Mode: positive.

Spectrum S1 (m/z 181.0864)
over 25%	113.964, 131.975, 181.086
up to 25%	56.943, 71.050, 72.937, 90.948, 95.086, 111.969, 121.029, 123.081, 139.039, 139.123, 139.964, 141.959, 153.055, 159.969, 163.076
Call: Tentative composition C10H13O3+. Much of the strong signal is not assigned to this ion. Eluted at 3.9 min.

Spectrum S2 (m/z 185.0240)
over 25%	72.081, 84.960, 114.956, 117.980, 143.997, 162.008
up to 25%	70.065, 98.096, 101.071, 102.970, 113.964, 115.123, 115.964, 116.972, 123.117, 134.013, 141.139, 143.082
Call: Reads as inorganic or metal-containing ion. Eluted at 3.9 min.

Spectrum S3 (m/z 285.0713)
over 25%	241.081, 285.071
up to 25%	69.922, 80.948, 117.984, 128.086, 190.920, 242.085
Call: Mass differences fit CO2 to 241.081. Formula candidates: C14H18ClO2S+ (score 0.13, explains 45%). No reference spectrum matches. Eluted at 3.9 min.

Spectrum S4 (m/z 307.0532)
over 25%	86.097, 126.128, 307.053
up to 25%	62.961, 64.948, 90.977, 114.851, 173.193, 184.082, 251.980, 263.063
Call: Mass differences fit CO2 to 263.063. Low-mass fragments fit 86.097 C5H12N+. No confident formula. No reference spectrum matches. Eluted at 3.9 min.

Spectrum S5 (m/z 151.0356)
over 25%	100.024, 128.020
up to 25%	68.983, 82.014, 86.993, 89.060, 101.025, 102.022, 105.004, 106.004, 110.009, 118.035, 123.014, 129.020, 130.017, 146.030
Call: Likely magnesium adduct ion: MgC5H7N2O2+. Eluted at 3.9 min.

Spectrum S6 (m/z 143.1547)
over 25%	72.081 [C4H10N+ (loss of C4H9N)], 84.960, 100.112 [C6H14N+ (loss of C2H5N)], 114.115, 121.966
up to 25%	62.930, 85.076 [C4H9N2+ (loss of C4H10)], 86.097 [C5H12N+ (loss of C3H7N)], 98.097 [C6H12N+ (loss of C2H7N)], 101.071, 102.970, 103.956, 113.108 [C6H13N2+ (loss of C2H6)], 115.119, 120.024, 120.981, 122.020, 143.155 [C8H19N2+ precursor]
Call: Likely formula C8H18N2 ([M+H]+, ion C8H19N2+). Eluted at 4.0 min.

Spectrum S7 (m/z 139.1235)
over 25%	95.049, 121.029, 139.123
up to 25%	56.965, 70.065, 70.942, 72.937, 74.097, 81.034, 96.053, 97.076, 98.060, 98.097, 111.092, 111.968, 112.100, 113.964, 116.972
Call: Tentative composition C8H15N2+. This scan alone may not settle the call. Eluted at 4.0 min.

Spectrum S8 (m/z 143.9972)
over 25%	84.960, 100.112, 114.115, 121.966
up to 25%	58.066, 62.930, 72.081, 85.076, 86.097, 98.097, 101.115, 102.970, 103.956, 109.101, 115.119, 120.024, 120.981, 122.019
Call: No confident formula. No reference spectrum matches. Eluted at 4.0 min.

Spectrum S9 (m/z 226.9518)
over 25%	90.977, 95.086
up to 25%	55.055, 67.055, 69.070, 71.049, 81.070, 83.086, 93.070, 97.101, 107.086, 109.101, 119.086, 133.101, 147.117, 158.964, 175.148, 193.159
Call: Likely salt cluster ion: C3HO4F3Na3+. Eluted at 4.0 min.

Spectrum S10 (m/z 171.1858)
over 25%	100.112 [C6H14N+ (loss of C4H9N)], 142.147
up to 25%	72.045, 72.081 [C4H10N+ (loss of C6H13N)], 86.097 [C5H12N+ (loss of C5H11N)], 88.953, 89.071, 101.116, 113.108 [C6H13N2+ (loss of C4H10)], 128.144 [C8H18N+ (loss of C2H5N)], 143.150, 148.977, 171.186 [C10H23N2+ precursor]
Call: Likely formula C10H22N2 ([M+H]+, ion C10H23N2+). Eluted at 4.1 min.
Structure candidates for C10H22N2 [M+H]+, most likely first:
  N,N,N',N'-tetraethylethene-1,2-diamine, CCN(C=CN(CC)CC)CC (0.17)
  something else (0.83)

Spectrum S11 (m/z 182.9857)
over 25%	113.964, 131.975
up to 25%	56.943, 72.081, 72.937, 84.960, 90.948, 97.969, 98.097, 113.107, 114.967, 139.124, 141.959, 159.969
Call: Reads as inorganic or metal-containing ion. Eluted at 4.1 min.

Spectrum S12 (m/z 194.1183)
over 25%	135.044 [C8H7O2+ (loss of C3H9N)], 194.118 [C11H16NO2+ precursor]
up to 25%	58.066 [C3H8N+ (loss of C8H8O2)], 80.948, 85.946, 89.060, 107.049 [C7H7O+ (loss of C4H9NO)], 107.086 [C8H11+ (loss of C3H5NO2)], 113.964, 119.086 [C9H11+ (loss of C2H5NO2)], 126.972, 130.017, 131.951, 135.117 [C10H15+ (loss of CHNO2)], 136.048, 149.060 [C9H9O2+ (loss of C2H7N)], 149.962, 172.978
Call: Tentative composition C11H16NO2+. Eluted at 4.1 min.
Structure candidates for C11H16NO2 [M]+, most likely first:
  (3-carboxyphenyl)methyl-trimethylazanium, C[N+](C)(C)Cc1cccc(C(=O)O)c1 (0.47)
  (4-carboxyphenyl)methyl-trimethylazanium, C[N+](C)(C)Cc1ccc(C(=O)O)cc1 (0.05)
  something else (0.48)

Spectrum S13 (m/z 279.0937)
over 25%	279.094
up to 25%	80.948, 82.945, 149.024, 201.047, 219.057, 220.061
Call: Tentative composition C18H16OP+. Eluted at 4.2 min.

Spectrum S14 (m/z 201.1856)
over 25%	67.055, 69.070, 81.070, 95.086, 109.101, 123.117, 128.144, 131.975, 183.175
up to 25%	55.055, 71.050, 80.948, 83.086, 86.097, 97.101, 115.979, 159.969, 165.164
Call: Mass differences fit H2O to 183.175, 2 H2O to 165.164. Low-mass fragments fit 128.144 C8H18N+, 97.101 C7H13+, 83.086 C6H11+, 71.050 C4H7O+, 69.070 C5H9+, 55.055 C4H7+. No confident formula. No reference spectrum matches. Eluted at 4.2 min.

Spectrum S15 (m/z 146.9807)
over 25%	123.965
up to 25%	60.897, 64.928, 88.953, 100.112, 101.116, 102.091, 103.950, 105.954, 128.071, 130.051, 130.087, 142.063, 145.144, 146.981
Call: Reads as inorganic or metal-containing ion. Eluted at 4.2 min.
